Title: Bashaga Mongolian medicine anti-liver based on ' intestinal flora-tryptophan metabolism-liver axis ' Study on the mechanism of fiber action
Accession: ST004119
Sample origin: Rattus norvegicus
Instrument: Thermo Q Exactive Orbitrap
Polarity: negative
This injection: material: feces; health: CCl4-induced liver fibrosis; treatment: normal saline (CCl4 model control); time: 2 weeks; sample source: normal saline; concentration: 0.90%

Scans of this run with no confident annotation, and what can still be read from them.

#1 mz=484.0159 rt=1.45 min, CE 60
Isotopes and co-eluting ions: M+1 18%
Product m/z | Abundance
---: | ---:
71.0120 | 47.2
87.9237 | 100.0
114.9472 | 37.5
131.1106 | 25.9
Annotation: Likely inorganic or metal-containing ion. A better scan would help confirm this. Confidence 0.78.

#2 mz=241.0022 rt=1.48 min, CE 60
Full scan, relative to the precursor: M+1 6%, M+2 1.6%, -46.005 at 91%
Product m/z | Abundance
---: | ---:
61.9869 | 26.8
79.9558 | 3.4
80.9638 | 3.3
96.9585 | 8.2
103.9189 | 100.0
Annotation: Likely inorganic or metal-containing ion. Confidence 0.80.

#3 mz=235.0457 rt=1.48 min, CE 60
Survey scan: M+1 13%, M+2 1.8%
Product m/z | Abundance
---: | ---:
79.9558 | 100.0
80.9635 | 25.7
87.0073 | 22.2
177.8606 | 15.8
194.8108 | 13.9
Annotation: Likely inorganic or metal-containing ion. Confidence 0.65.

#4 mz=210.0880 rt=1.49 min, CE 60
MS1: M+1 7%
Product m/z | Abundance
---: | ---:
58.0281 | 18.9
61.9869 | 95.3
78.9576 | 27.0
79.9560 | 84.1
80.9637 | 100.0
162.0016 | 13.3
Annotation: Likely inorganic or metal-containing ion. Confidence 0.80.

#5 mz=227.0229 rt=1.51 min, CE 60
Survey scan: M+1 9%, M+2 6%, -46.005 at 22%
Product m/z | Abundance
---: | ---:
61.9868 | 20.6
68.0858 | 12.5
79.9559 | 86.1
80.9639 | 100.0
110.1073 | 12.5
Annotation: Likely inorganic or metal-containing ion. Confidence 0.80.

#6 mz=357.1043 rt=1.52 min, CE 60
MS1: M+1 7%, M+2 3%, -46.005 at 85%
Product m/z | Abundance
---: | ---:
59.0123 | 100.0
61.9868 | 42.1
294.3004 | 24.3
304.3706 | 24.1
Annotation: Ion formula C12H21O12-; adduct and structure open. A better scan would help confirm this. Much of the strong signal is not assigned to this ion.

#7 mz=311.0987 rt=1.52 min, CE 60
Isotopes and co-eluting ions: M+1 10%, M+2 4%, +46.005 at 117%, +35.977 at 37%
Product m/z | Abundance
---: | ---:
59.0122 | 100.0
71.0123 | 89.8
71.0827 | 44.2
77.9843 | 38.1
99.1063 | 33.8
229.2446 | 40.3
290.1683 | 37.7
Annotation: Ion formula probably C11H19O10-. Much of the strong signal is not assigned to this ion.

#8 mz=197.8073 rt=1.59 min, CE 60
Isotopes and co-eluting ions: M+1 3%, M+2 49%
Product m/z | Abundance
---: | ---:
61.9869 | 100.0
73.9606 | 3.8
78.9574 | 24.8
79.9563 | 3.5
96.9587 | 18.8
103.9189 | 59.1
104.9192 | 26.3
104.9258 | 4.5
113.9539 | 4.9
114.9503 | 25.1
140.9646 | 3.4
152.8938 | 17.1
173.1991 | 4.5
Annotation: Likely inorganic or metal-containing ion. Confidence 0.80.

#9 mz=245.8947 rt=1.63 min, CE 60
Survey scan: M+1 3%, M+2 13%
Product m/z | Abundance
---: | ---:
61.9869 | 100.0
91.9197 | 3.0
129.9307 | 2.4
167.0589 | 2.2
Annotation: Likely inorganic or metal-containing ion. Confidence 0.65.

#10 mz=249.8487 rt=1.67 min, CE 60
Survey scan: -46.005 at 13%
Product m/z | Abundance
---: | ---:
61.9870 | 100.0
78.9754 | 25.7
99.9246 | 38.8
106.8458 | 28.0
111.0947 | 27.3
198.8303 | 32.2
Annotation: Likely inorganic or metal-containing ion. Confidence 0.65.

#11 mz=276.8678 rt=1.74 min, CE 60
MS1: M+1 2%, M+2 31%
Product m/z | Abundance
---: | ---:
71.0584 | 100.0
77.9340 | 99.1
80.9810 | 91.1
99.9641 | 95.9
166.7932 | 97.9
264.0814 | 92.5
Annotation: Likely inorganic or metal-containing ion. Confidence 0.65.

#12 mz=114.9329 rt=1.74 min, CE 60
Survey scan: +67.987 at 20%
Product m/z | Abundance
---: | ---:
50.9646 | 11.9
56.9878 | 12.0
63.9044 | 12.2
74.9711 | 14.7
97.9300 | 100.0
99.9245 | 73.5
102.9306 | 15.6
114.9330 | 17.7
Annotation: Likely inorganic or metal-containing ion. Confidence 0.65.

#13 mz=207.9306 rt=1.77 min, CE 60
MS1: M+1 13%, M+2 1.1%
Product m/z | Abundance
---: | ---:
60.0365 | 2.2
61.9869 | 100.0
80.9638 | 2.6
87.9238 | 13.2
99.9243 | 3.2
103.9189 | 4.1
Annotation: Likely inorganic or metal-containing ion. Confidence 0.80.

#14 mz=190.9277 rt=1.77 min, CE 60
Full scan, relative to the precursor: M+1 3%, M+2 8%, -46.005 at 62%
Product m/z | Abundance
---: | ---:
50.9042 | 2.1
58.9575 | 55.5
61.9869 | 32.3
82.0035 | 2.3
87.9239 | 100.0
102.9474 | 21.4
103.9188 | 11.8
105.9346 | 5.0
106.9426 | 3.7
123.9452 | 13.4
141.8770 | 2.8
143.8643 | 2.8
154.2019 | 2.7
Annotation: Likely inorganic or metal-containing ion. Confidence 0.80.

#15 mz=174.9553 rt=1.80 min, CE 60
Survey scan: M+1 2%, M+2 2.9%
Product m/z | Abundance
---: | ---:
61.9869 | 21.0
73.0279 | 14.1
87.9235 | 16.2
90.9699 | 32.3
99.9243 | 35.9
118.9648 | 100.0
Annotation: Likely inorganic or metal-containing ion. Confidence 0.80.
